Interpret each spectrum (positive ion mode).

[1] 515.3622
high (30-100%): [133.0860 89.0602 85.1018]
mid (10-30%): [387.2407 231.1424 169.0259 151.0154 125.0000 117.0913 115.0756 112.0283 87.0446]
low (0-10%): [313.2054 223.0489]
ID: Low-mass fragments fit 117.0913 C6H13O2+, 115.0756 C6H11O2+, 89.0602 C4H9O2+, 87.0446 C4H7O2+, 85.1018 C6H13+. Often a marker: 89.0602 (polyethylene glycol unit); isomers are possible. RT = 2334 s

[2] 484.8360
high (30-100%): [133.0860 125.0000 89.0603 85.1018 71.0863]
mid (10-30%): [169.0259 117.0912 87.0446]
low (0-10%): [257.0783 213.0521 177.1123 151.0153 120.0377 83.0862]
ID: Low-mass fragments fit 89.0603 C4H9O2+, 87.0446 C4H7O2+, 85.1018 C6H13+, 83.0862 C6H11+, 71.0863 C5H11+. Often a marker: 89.0603 (polyethylene glycol unit); isomers are possible. RT = 2327 s

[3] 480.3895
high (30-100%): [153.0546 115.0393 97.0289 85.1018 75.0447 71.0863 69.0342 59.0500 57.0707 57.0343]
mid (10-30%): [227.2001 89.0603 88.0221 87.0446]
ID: Low-mass fragments fit 115.0393 C5H7O3+, 97.0289 C5H5O2+, 89.0603 C4H9O2+, 87.0446 C4H7O2+, 85.1018 C6H13+, 75.0447 C3H7O2+, 71.0863 C5H11+, 69.0342 C4H5O+, 59.0500 C3H7O+, 57.0707 C4H9+, 57.0343 C3H5O+. Often a marker: 89.0603 (polyethylene glycol unit); isomers are possible. RT = 2344 s

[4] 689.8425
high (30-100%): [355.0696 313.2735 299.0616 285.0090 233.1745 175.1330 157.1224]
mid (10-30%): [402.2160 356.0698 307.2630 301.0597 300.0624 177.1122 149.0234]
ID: Unassigned. RT = 2323 s

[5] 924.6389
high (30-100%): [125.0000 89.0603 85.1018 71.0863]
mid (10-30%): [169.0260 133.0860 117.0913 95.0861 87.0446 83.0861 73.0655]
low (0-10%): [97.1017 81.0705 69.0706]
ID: Low-mass fragments fit 117.0913 C6H13O2+, 97.1017 C7H13+, 95.0861 C7H11+, 89.0603 C4H9O2+, 87.0446 C4H7O2+, 85.1018 C6H13+, 83.0861 C6H11+, 81.0705 C6H9+, 73.0655 C4H9O+, 71.0863 C5H11+, 69.0706 C5H9+. Often a marker: 89.0603 (polyethylene glycol unit); isomers are possible. RT = 2346 s

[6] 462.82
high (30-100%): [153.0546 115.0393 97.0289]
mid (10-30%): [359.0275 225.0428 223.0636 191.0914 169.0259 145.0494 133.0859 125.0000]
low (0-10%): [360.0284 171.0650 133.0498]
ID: Low-mass fragments fit 115.0393 C5H7O3+, 97.0289 C5H5O2+. RT = 2341 s

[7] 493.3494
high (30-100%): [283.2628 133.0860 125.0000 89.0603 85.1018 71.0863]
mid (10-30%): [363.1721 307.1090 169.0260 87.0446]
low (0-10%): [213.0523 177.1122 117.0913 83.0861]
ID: Low-mass fragments fit 117.0913 C6H13O2+, 89.0603 C4H9O2+, 87.0446 C4H7O2+, 85.1018 C6H13+, 83.0861 C6H11+, 71.0863 C5H11+. Often a marker: 89.0603 (polyethylene glycol unit); isomers are possible. RT = 2327 s

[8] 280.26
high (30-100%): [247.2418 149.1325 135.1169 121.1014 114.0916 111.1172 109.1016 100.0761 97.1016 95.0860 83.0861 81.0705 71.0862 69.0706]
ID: Low-mass fragments fit 71.0862 C5H11+, 69.0706 C5H9+. RT = 2345 s

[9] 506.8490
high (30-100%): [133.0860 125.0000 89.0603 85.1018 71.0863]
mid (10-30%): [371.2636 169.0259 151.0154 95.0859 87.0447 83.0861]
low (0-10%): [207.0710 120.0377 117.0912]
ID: Low-mass fragments fit 117.0912 C6H13O2+, 95.0859 C7H11+, 89.0603 C4H9O2+, 87.0447 C4H7O2+, 85.1018 C6H13+, 83.0861 C6H11+, 71.0863 C5H11+. Often a marker: 89.0603 (polyethylene glycol unit); isomers are possible. RT = 2344 s

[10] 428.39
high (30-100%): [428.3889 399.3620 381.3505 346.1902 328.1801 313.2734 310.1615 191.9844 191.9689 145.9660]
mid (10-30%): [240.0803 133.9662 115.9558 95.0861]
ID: Low-mass fragments fit 95.0861 C7H11+. RT = 2339 s

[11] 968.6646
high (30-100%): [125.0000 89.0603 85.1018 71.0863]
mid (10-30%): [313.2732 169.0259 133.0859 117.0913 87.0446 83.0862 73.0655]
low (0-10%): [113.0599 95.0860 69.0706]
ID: Low-mass fragments fit 117.0913 C6H13O2+, 113.0599 C6H9O2+, 95.0860 C7H11+, 89.0603 C4H9O2+, 87.0446 C4H7O2+, 85.1018 C6H13+, 83.0862 C6H11+, 73.0655 C4H9O+, 71.0863 C5H11+, 69.0706 C5H9+. Often a marker: 89.0603 (polyethylene glycol unit); isomers are possible. RT = 2328 s

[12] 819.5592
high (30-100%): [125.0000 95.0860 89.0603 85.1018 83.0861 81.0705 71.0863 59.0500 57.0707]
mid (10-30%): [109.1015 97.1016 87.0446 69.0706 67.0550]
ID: Low-mass fragments fit 109.1015 C8H13+, 97.1016 C7H13+, 95.0860 C7H11+, 89.0603 C4H9O2+, 87.0446 C4H7O2+, 85.1018 C6H13+, 83.0861 C6H11+, 81.0705 C6H9+, 71.0863 C5H11+, 69.0706 C5H9+, 67.0550 C5H7+, 59.0500 C3H7O+, 57.0707 C4H9+. Often a marker: 89.0603 (polyethylene glycol unit); isomers are possible. RT = 2345 s

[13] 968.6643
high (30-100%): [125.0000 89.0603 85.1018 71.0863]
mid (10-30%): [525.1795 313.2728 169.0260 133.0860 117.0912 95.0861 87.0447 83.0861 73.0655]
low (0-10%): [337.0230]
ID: Low-mass fragments fit 117.0912 C6H13O2+, 95.0861 C7H11+, 89.0603 C4H9O2+, 87.0447 C4H7O2+, 85.1018 C6H13+, 83.0861 C6H11+, 73.0655 C4H9O+, 71.0863 C5H11+. Often a marker: 89.0603 (polyethylene glycol unit); isomers are possible. RT = 2340 s

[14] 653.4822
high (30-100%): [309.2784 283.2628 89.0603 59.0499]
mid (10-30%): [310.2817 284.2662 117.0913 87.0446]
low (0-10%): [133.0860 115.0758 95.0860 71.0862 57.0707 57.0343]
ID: Low-mass fragments fit 117.0913 C6H13O2+, 115.0758 C6H11O2+, 95.0860 C7H11+, 89.0603 C4H9O2+, 87.0446 C4H7O2+, 71.0862 C5H11+, 59.0499 C3H7O+, 57.0707 C4H9+, 57.0343 C3H5O+. Often a marker: 89.0603 (polyethylene glycol unit); isomers are possible. RT = 2333 s

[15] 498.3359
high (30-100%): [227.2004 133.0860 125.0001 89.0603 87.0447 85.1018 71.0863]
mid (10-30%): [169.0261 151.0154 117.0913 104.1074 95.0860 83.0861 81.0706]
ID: Low-mass fragments fit 117.0913 C6H13O2+, 104.1074 C5H14NO+, 95.0860 C7H11+, 89.0603 C4H9O2+, 87.0447 C4H7O2+, 85.1018 C6H13+, 83.0861 C6H11+, 81.0706 C6H9+, 71.0863 C5H11+. Often a marker: 104.1074 (choline), 89.0603 (polyethylene glycol unit); isomers are possible. RT = 2324 s

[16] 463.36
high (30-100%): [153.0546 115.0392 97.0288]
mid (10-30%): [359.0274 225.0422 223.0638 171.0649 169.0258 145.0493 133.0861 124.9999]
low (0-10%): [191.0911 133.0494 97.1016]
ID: Low-mass fragments fit 115.0392 C5H7O3+, 97.1016 C7H13+, 97.0288 C5H5O2+. RT = 2342 s

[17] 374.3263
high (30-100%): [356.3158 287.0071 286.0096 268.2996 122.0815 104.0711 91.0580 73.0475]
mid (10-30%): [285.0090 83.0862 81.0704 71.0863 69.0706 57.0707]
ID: Low-mass fragments fit 122.0815 C4H12NO3+, 104.0711 C4H10NO2+, 83.0862 C6H11+, 81.0704 C6H9+, 71.0863 C5H11+, 69.0706 C5H9+, 57.0707 C4H9+. RT = 2324 s

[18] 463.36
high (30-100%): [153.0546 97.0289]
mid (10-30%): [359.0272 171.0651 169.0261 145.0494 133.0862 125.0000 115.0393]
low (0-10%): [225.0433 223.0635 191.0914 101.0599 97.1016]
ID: Low-mass fragments fit 115.0393 C5H7O3+, 101.0599 C5H9O2+, 97.1016 C7H13+, 97.0289 C5H5O2+. RT = 2332 s

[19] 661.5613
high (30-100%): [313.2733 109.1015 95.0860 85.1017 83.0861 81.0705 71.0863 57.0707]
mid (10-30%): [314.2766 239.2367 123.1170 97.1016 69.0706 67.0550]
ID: Low-mass fragments fit 123.1170 C9H15+, 109.1015 C8H13+, 97.1016 C7H13+, 95.0860 C7H11+, 85.1017 C6H13+, 83.0861 C6H11+, 81.0705 C6H9+, 71.0863 C5H11+, 69.0706 C5H9+, 67.0550 C5H7+, 57.0707 C4H9+. RT = 2340 s

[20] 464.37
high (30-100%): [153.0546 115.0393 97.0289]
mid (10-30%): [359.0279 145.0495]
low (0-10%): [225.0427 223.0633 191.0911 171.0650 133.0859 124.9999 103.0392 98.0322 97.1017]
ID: Low-mass fragments fit 115.0393 C5H7O3+, 103.0392 C4H7O3+, 97.1017 C7H13+, 97.0289 C5H5O2+. RT = 2337 s

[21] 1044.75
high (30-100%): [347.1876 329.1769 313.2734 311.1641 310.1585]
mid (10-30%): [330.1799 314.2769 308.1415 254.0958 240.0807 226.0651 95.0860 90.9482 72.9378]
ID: Low-mass fragments fit 95.0860 C7H11+. RT = 2341 s

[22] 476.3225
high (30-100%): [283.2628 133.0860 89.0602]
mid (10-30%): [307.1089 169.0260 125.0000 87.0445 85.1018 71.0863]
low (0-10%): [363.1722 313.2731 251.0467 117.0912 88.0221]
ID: Low-mass fragments fit 89.0602 C4H9O2+, 87.0445 C4H7O2+, 85.1018 C6H13+, 71.0863 C5H11+. Often a marker: 89.0602 (polyethylene glycol unit); isomers are possible. RT = 2330 s

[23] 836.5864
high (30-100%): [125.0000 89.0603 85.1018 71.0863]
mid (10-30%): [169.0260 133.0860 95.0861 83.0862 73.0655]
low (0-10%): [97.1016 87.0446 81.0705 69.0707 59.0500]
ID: Low-mass fragments fit 97.1016 C7H13+, 95.0861 C7H11+, 89.0603 C4H9O2+, 87.0446 C4H7O2+, 85.1018 C6H13+, 83.0862 C6H11+, 81.0705 C6H9+, 73.0655 C4H9O+, 71.0863 C5H11+, 69.0707 C5H9+, 59.0500 C3H7O+. Often a marker: 89.0603 (polyethylene glycol unit); isomers are possible. RT = 2326 s

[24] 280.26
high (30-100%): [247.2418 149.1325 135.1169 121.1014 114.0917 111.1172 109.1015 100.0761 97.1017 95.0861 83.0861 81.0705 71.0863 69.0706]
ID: Low-mass fragments fit 71.0863 C5H11+, 69.0706 C5H9+. RT = 2323 s

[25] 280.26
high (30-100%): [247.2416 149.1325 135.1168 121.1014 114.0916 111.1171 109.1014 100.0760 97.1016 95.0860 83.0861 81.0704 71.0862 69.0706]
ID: Low-mass fragments fit 71.0862 C5H11+, 69.0706 C5H9+. RT = 2334 s

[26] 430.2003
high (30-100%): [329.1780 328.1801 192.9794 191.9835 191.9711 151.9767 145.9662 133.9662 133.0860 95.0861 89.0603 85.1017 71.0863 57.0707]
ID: Low-mass fragments fit 95.0861 C7H11+, 89.0603 C4H9O2+, 85.1017 C6H13+, 71.0863 C5H11+, 57.0707 C4H9+. Often a marker: 89.0603 (polyethylene glycol unit); isomers are possible. RT = 2334 s

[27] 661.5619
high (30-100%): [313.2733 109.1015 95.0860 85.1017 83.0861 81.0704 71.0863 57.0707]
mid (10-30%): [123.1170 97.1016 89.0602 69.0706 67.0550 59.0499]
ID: Low-mass fragments fit 123.1170 C9H15+, 109.1015 C8H13+, 97.1016 C7H13+, 95.0860 C7H11+, 89.0602 C4H9O2+, 85.1017 C6H13+, 83.0861 C6H11+, 81.0704 C6H9+, 71.0863 C5H11+, 69.0706 C5H9+, 67.0550 C5H7+, 59.0499 C3H7O+, 57.0707 C4H9+. Often a marker: 89.0602 (polyethylene glycol unit); isomers are possible. RT = 2330 s

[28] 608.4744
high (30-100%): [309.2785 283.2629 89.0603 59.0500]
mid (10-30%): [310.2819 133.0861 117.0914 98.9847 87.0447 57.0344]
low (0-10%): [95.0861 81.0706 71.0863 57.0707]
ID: Low-mass fragments fit 117.0914 C6H13O2+, 95.0861 C7H11+, 89.0603 C4H9O2+, 87.0447 C4H7O2+, 81.0706 C6H9+, 71.0863 C5H11+, 59.0500 C3H7O+, 57.0707 C4H9+, 57.0344 C3H5O+. Often a marker: 89.0603 (polyethylene glycol unit); isomers are possible. RT = 2325 s

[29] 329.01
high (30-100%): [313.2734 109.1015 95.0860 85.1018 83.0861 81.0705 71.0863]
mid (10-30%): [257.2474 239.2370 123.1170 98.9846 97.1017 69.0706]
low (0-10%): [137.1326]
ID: Low-mass fragments fit 123.1170 C9H15+, 109.1015 C8H13+, 97.1017 C7H13+, 95.0860 C7H11+, 85.1018 C6H13+, 83.0861 C6H11+, 81.0705 C6H9+, 71.0863 C5H11+, 69.0706 C5H9+. RT = 2343 s

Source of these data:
Species: Theonella swinhoei
Acquired on: Q Exactive
Preparation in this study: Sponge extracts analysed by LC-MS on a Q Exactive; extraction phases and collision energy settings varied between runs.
Study: Theonella swinhoei (white chemotype)
